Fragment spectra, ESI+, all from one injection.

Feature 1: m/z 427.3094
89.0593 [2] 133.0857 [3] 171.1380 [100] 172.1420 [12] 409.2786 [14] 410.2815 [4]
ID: Fragments with one fitting formula: 171.1380 C10H19O2+. Tentative formulas, best first: C22H43N4O2S+ 0.25. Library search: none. Eluted at 4.9 min.

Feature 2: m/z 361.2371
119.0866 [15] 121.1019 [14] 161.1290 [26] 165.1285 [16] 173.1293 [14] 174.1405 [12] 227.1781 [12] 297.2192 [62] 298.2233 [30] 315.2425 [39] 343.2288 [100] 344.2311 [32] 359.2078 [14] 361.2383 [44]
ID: C22H33O4+; most likely C22H32O4 as [M+H]+. No structure assigned. Eluted at 4.7 min.

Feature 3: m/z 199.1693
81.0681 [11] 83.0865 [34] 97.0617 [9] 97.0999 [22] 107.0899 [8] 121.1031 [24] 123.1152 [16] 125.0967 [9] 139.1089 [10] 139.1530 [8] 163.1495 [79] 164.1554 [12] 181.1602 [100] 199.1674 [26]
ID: Precursor loses 2 H2O to 163.1495. Ion formula C12H23O2+; adduct and structure open. This scan alone may not settle the call. Eluted at 4.9 min.

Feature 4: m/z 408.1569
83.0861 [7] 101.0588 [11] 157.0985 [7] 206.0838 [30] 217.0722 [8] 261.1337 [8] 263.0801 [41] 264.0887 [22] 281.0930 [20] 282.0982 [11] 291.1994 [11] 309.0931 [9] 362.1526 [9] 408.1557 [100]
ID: Precursor loses CH2O2 to 362.1526. Ion formula probably C22H22N3O5+. This scan alone may not settle the call. Eluted at 4.6 min.

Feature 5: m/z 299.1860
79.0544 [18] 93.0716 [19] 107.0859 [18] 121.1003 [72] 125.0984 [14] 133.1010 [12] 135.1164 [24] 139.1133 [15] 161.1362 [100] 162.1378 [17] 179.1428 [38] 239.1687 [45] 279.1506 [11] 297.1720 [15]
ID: Ion formula C16H27O5+; adduct and structure open. This scan alone may not settle the call. Some main peaks are unassigned, so the spectrum may be mixed. Eluted at 4.6 min.

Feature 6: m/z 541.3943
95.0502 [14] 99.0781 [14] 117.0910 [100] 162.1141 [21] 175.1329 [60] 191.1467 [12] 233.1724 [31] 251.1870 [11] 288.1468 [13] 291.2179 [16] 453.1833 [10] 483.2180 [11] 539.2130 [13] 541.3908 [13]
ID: Likely PPG (9), CC(O)COC(C)COC(C)COC(C)COC(C)COC(C)COC(C)COC(C)COC(C)CO (C27H56O10, [M+H]+). Class: Organooxygen compounds. Eluted at 4.7 min.
Chance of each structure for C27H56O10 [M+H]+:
  PPG (9), CC(O)COC(C)COC(C)COC(C)COC(C)COC(C)COC(C)COC(C)COC(C)CO: 83%
  none of these: 17%

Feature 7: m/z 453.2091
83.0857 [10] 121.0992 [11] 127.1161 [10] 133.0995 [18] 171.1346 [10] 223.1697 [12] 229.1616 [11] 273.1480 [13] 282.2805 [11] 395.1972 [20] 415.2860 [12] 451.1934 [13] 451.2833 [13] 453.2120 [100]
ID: Ion formula probably C21H34NaO9+. This scan alone may not settle the call. Eluted at 4.7 min.

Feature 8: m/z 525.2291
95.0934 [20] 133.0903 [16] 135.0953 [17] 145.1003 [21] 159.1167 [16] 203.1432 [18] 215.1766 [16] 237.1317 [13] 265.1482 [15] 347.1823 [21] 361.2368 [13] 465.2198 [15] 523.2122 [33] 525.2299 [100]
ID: Ion formula probably C24H38NaO11+. This scan alone may not settle the call. Eluted at 4.6 min.

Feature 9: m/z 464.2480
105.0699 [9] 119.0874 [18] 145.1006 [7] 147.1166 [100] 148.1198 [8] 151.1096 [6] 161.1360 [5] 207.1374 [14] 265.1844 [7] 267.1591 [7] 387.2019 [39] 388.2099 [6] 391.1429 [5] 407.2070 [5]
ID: Fragments: 387.2019 C19H31O8+, 207.1374 C13H19O2+, 147.1166 C11H15+. Ion formula probably C21H38NO10+. Eluted at 4.9 min.

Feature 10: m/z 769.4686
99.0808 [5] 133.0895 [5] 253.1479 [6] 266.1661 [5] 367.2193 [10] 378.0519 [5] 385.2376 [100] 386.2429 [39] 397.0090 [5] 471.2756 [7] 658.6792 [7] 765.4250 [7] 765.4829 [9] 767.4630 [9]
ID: Ion formula probably C48H65O8+. This scan alone may not settle the call. Eluted at 4.7 min.

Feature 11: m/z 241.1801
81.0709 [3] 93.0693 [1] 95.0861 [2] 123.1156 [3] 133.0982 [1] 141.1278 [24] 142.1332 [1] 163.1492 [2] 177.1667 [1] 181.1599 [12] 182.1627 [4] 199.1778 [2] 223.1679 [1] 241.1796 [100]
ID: Precursor loses C2H4O2 to 181.1599. Ion formula C14H25O3+; adduct and structure open. This scan alone may not settle the call. Eluted at 4.9 min.

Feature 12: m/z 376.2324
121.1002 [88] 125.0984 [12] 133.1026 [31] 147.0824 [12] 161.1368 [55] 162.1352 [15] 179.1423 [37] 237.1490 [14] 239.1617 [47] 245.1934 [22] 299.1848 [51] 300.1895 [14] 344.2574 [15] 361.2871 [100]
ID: Ion formula C18H34NO7+; adduct and structure open. This scan alone may not settle the call. Some main peaks are unassigned, so the spectrum may be mixed. Eluted at 4.6 min.

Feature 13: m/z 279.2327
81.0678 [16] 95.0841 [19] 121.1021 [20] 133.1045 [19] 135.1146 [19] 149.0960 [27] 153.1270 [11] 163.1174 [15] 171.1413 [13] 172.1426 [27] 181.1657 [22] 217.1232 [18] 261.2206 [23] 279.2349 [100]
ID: Fragments with one fitting formula: 149.0960 C10H13O+. Formula: undetermined. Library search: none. Eluted at 4.8 min.

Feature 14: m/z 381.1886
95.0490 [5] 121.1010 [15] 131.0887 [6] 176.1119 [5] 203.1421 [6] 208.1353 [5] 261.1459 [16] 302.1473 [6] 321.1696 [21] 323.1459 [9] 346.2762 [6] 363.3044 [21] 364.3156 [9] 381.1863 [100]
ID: Fragments with one fitting formula: 121.1010 C9H13+, 95.0490 C6H7O+. Formula: undetermined. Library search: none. Eluted at 4.8 min.

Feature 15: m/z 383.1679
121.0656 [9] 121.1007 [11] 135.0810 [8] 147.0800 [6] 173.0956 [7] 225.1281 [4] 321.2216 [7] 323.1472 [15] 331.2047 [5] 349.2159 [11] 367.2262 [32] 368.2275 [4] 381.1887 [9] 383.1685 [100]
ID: Precursor loses C2H4O2 to 323.1472. C17H28NaO8+; most likely C17H28O8 as [M+Na]+. No structure assigned. Eluted at 4.6 min.

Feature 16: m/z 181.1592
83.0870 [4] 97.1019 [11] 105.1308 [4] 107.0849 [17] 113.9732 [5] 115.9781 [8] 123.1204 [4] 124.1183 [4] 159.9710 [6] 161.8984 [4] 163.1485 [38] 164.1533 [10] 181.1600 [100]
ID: Precursor loses H2O to 163.1485. Ion formula C12H21O+; adduct and structure open. This scan alone may not settle the call. Eluted at 4.9 min.

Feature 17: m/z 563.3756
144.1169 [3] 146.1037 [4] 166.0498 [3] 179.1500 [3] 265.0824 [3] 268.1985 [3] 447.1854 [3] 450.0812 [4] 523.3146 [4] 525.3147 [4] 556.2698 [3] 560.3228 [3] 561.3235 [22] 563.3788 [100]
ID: Ion formula C27H56NaO10+; adduct and structure open. Another ion of the same compound would help confirm this. Eluted at 4.6 min.

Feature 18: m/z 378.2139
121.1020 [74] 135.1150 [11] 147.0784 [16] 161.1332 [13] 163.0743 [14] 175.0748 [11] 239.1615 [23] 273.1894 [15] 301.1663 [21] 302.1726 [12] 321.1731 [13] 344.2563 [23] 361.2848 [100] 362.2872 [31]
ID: Formula: undetermined. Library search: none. Eluted at 4.6 min.

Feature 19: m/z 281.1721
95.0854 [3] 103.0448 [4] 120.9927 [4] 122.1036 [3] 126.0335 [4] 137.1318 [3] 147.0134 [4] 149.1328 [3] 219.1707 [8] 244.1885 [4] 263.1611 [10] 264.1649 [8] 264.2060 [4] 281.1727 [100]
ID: Precursor loses H2O to 263.1611. Ion formula probably C14H26NaO4+. This scan alone may not settle the call. Eluted at 4.9 min.

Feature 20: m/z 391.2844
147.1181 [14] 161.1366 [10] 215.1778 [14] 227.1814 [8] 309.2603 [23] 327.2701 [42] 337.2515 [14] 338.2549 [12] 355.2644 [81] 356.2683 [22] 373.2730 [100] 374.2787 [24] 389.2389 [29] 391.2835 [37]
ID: Precursor loses 2 H2O to 355.2644. Ion formula C24H39O4+; adduct and structure open. This scan alone may not settle the call. Eluted at 4.9 min.

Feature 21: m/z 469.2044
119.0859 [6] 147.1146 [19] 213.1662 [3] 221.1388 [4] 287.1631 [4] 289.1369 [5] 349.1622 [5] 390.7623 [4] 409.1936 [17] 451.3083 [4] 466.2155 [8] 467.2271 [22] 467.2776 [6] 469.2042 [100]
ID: Ion formula probably C21H34NaO10+. Eluted at 4.8 min.

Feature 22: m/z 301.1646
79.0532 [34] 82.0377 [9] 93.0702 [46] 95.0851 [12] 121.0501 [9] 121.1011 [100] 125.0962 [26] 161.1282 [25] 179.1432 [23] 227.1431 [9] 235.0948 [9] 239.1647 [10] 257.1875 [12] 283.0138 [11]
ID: Precursor loses C6H12O6 to 121.1011. Ion formula C15H25O6+; adduct and structure open. This scan alone may not settle the call. Eluted at 4.6 min.

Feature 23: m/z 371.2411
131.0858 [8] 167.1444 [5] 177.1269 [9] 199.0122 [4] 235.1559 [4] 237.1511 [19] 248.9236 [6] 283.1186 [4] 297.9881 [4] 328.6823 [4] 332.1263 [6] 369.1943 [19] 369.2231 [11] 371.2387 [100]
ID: Fragments with one fitting formula: 131.0858 C10H11+. Formula: undetermined. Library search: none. Eluted at 4.6 min.

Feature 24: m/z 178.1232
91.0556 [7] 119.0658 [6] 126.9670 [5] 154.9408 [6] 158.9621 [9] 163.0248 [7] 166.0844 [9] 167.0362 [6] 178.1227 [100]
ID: Ion formula C11H16NO+; adduct and structure open. This scan alone may not settle the call. Eluted at 4.7 min.

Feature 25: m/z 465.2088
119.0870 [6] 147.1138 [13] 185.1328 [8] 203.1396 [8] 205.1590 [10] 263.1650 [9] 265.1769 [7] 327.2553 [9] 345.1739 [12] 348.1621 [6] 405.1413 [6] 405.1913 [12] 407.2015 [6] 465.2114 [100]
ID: Ion formula probably C22H34NaO9+. This scan alone may not settle the call. Eluted at 4.8 min.

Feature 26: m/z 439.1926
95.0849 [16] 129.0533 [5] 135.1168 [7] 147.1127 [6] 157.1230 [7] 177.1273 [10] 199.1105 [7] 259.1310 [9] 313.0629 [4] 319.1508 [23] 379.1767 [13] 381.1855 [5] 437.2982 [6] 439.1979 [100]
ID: Fragments with one fitting formula: 147.1127 C6H15N2O2+, 135.1168 C10H15+. Formula: undetermined. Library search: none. Eluted at 4.6 min.

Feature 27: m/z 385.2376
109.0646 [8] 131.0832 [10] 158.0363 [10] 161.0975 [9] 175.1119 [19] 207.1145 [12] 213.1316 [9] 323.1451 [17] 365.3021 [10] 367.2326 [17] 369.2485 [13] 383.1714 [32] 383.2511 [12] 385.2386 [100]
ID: Assigned ions: 175.1119 C12H15O+, 109.0646 C7H9O+. Ion formula probably C24H33O4+. Eluted at 4.7 min.

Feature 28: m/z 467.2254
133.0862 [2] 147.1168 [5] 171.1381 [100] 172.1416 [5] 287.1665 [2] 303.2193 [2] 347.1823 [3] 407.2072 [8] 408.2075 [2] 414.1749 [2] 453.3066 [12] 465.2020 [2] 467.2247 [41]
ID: Ion formula probably C22H36NaO9+. This scan alone may not settle the call. Eluted at 4.9 min.

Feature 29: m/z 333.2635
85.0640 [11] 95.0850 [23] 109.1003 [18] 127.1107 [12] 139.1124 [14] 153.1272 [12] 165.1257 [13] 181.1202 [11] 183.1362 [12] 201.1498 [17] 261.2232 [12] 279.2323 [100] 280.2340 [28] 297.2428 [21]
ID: Precursor loses 2 H2O to 297.2428, 3 H2O to 279.2323. C18H37O5+; most likely C18H36O5 as [M+H]+. No structure assigned. This scan alone may not settle the call. Eluted at 4.8 min.

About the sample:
Organism: Homo sapiens
Instrument: maXis impact HD
Study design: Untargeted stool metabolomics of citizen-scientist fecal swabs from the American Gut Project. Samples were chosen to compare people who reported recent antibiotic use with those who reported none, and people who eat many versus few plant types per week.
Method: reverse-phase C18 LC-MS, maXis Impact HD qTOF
Material: stool (fecal swab)
Extract: 90% ethanol-water
Dataset: American Gut Phase 1 - Metabolomics
Keywords: human, stool, fecal, metabolome
Repository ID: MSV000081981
